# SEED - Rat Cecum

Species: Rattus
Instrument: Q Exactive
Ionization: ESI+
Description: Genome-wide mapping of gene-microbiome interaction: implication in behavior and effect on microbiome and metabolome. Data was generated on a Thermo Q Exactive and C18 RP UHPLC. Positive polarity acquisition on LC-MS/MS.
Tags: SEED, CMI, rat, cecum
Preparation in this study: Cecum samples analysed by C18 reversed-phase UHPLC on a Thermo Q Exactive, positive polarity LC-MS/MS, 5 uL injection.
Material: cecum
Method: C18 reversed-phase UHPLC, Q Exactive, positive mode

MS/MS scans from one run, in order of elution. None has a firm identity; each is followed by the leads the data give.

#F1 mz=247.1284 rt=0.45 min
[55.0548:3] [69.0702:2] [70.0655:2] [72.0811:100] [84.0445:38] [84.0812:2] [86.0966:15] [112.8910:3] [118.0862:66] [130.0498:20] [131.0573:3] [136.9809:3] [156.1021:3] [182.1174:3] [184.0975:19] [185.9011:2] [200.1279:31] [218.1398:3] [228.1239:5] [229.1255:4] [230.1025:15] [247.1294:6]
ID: Tentatively gamma-glutamylvaline, CC(C)C(NC(=O)CCC(N)C(=O)O)C(=O)O (C10H18N2O5, [M+H]+). Likely class: Carboxylic acids and derivatives.
Peaks: 72.0811 = C4H10N+; 84.0445 = C4H6NO+; 86.0966 = C5H12N+; 118.0862 = C5H12NO2+; 130.0498 = C5H8NO3+; 184.0975 = C9H14NO3+; 230.1025 = C10H16NO5+; 247.1294 = C10H19N2O5+ (precursor)
Chance of each structure for C10H18N2O5 [M+H]+: gamma-glutamylvaline, CC(C)C(NC(=O)CCC(N)C(=O)O)C(=O)O: 69%; 2-amino-5-[[(1S)-1-carboxybutyl]amino]-5-oxopentanoic acid, CCCC(NC(=O)CCC(N)C(=O)O)C(=O)O: 4%; not listed: 27%

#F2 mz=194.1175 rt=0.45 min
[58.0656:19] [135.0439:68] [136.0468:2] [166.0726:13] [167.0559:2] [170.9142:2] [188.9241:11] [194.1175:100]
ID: Tentatively (4-carboxyphenyl)methyl-trimethylazanium, C[N+](C)(C)Cc1ccc(C(=O)O)cc1 (C11H16NO2, [M]+).
Peaks: 58.0656 = C3H8N+; 135.0439 = C8H7O2+; 194.1175 = C11H16NO2+ (precursor)
Chance of each structure for C11H16NO2 [M]+: (4-carboxyphenyl)methyl-trimethylazanium, C[N+](C)(C)Cc1ccc(C(=O)O)cc1: 56%; (3-carboxyphenyl)methyl-trimethylazanium, C[N+](C)(C)Cc1cccc(C(=O)O)c1: 6%; not listed: 38%

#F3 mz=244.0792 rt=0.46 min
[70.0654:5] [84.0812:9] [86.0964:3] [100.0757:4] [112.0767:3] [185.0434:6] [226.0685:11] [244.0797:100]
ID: Ion formula probably C8H15NNaO6+.
Peaks: 70.0654 = C4H8N+; 84.0812 = C5H10N+; 86.0964 = C5H12N+; 100.0757 = C5H10NO+; 112.0767 = C6H10NO+; 226.0685 = C8H13NNaO5+; 244.0797 = C8H15NNaO6+ (precursor)

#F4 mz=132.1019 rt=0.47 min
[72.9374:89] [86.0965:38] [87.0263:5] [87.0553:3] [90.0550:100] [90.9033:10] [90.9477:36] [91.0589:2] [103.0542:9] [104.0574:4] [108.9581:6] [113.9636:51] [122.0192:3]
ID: Likely formula C6H13NO2 ([M+H]+, ion C6H14NO2+).

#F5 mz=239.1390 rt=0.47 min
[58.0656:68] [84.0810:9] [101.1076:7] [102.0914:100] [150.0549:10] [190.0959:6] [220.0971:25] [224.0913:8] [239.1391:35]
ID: Likely formula C12H18N2O3 ([M+H]+, ion C12H19N2O3+).
Peaks: 58.0656 = C3H8N+; 84.0810 = C5H10N+; 101.1076 = C5H13N2+; 102.0914 = C5H12NO+; 150.0549 = C8H8NO2+; 239.1391 = C12H19N2O3+ (precursor)
Chance of each structure for C12H18N2O3 [M+H]+: 1-(1,3-benzodioxol-5-ylamino)-3-(dimethylamino)propan-2-ol, CN(C)CC(O)CNc1ccc2c(c1)OCO2: 18%; not listed: 82%

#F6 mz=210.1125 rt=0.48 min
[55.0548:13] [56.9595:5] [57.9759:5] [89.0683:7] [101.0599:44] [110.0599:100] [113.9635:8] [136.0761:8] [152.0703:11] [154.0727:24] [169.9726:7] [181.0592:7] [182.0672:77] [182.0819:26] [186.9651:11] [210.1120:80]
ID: Ion formula probably C11H16NO3+.
Peaks: 55.0548 = C4H7+; 101.0599 = C5H9O2+; 110.0599 = C6H8NO+; 136.0761 = C8H10NO+; 152.0703 = C8H10NO2+; 182.0819 = C9H12NO3+; 210.1120 = C11H16NO3+ (precursor)

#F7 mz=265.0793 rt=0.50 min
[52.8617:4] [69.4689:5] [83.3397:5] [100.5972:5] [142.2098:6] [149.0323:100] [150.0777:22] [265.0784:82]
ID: Tentatively Thymidine, Cc1cn(C2CC(O)C(CO)O2)c(=O)[nH]c1=O (C10H14N2O5, [M+Na]+). A better scan would help confirm this.
Peaks: 149.0323 = C5H6N2NaO2+; 265.0784 = C10H14N2NaO5+ (precursor)
Chance of each structure for C10H14N2O5 [M+Na]+: Thymidine, Cc1cn(C2CC(O)C(CO)O2)c(=O)[nH]c1=O: 57%; Cc1cn(C2OCC(O)C2CO)c(=O)nc1O: 5%; not listed: 38%

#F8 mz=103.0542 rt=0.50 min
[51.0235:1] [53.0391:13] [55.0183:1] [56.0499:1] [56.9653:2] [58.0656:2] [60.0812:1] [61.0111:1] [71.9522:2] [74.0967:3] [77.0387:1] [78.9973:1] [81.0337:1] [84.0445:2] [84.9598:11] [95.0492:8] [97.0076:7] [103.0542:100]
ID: Ion formula C8H7+; adduct and structure open. A better scan would help confirm this.
